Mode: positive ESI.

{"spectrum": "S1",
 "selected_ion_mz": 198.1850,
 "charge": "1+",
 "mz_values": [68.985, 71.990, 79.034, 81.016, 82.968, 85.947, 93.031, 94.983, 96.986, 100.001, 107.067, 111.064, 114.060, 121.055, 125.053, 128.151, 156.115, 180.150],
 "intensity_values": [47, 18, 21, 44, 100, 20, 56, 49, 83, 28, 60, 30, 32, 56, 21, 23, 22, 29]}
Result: Ion formula probably C12H24NO+. Some main peaks are unassigned, so the spectrum may be mixed. RT 76.5 min. CE 35.

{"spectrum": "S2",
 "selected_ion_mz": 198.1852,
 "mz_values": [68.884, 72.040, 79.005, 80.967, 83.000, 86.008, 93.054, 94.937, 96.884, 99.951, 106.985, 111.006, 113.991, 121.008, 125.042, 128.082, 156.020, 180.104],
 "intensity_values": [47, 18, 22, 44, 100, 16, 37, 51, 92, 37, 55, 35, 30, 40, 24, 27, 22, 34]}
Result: Ion formula probably C12H24NO+. Some main peaks are unassigned, so the spectrum may be mixed. RT 76.5 min. CE 35.

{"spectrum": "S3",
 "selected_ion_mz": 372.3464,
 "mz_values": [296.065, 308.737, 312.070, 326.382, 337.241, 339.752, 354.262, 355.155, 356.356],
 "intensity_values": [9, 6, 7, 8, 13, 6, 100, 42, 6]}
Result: The ion is C22H46NO3+. This scan alone may not settle the call. Some main peaks are unassigned, so the spectrum may be mixed. RT 76.7 min. CE 35.

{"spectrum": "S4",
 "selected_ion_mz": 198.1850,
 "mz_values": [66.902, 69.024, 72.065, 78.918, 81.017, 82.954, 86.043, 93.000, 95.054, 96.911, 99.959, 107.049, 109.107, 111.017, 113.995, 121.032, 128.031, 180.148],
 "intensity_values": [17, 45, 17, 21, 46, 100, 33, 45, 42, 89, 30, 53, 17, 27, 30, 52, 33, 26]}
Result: Ion formula probably C12H24NO+. Some main peaks are unassigned, so the spectrum may be mixed. RT 76.9 min. CE 35.

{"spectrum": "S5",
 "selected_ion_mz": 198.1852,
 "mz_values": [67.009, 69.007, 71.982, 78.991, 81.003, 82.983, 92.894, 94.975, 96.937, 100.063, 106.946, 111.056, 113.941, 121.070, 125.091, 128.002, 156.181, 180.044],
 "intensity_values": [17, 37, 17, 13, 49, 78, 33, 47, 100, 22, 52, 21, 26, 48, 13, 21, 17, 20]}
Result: Ion formula probably C12H24NO+. Some main peaks are unassigned, so the spectrum may be mixed. RT 76.9 min. CE 35.

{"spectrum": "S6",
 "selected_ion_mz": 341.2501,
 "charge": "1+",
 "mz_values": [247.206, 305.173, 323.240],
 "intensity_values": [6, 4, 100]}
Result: Neutral losses: H2O to 323.240. Ranked ion formulas (unconfirmed): C20H37O2S+ 0.11. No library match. RT 77.1 min. CE 35.

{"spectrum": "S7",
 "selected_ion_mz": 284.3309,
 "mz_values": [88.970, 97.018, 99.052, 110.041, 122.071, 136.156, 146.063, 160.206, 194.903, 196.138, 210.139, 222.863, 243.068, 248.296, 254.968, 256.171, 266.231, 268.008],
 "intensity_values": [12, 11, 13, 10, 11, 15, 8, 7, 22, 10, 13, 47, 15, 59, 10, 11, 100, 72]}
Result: Ion formula probably C19H42N+. Some main peaks are unassigned, so the spectrum may be mixed. RT 77.1 min. CE 35.

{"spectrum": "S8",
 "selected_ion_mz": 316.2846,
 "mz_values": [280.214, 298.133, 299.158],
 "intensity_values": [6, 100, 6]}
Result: Ion formula probably C18H38NO3+. Some main peaks are unassigned, so the spectrum may be mixed. The spectrum may be mixed. RT 77.1 min. CE 35.

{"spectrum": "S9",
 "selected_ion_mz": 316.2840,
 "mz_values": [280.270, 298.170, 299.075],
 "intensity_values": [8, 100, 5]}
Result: Ion formula probably C18H38NO3+. This scan alone may not settle the call. Some main peaks are unassigned, so the spectrum may be mixed. RT 77.2 min. CE 35.

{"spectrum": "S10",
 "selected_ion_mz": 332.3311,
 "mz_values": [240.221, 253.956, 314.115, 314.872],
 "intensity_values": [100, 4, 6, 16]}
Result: Ion formula probably C23H42N+. Some main peaks are unassigned, so the spectrum may be mixed. RT 77.2 min. CE 35.

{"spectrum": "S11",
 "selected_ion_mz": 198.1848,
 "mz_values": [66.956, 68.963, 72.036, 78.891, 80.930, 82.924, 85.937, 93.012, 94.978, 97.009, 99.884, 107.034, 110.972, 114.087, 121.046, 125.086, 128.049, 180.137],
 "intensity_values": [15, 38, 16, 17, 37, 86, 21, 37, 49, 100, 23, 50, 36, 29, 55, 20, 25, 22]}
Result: Formula: undetermined. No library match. The spectrum may be mixed. RT 77.3 min. CE 35.

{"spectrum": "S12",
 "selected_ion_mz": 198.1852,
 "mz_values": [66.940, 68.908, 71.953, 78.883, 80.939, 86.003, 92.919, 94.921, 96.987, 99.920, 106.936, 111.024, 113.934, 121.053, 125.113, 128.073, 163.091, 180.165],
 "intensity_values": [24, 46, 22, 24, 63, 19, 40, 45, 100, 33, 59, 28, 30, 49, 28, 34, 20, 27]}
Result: Ion formula probably C12H24NO+. Some main peaks are unassigned, so the spectrum may be mixed. RT 77.4 min. CE 35.

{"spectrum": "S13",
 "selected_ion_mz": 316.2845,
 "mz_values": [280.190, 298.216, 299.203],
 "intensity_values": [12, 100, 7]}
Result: Ion formula probably C18H38NO3+. Some main peaks are unassigned, so the spectrum may be mixed. The spectrum may be mixed. RT 77.6 min. CE 35.

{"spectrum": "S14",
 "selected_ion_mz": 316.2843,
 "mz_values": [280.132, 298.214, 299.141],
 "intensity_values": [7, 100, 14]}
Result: Ion formula probably C18H38NO3+. Some main peaks are unassigned, so the spectrum may be mixed. The spectrum may be mixed. RT 77.6 min. CE 35.

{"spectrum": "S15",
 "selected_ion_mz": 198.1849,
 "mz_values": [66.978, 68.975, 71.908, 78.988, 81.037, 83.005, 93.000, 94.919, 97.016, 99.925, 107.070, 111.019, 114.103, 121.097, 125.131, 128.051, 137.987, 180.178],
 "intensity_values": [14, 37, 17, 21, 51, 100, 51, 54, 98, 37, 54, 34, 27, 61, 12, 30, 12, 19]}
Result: Ion formula probably C12H24NO+. Some main peaks are unassigned, so the spectrum may be mixed. RT 77.7 min. CE 35.

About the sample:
Acquired on: LTQ-FT (Thermo Fisher Scientific)
Sample: a blank or control run
Title: LC-MS analysis of parsley
